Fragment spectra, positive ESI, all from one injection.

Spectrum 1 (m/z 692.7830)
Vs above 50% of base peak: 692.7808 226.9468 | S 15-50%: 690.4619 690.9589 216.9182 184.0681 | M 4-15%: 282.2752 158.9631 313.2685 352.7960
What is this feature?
Likely inorganic or metal-containing ion. A better scan would help confirm this. Retention 584 s.

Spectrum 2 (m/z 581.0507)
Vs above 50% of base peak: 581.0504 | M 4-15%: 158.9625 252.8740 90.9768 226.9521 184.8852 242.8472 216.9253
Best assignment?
Likely inorganic or metal-containing ion. Retention 578 s.

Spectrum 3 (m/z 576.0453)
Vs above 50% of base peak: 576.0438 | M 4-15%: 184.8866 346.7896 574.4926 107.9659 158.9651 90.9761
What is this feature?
Likely inorganic or metal-containing ion. Retention 565 s.

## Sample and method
Organism: Mus musculus
MS platform: impact
Preparation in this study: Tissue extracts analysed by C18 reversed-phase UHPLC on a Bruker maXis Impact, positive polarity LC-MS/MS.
Sample: material: uterus; method: C18 RP-UHPLC positive maXis Impact; treatment: Trichomonas colonization
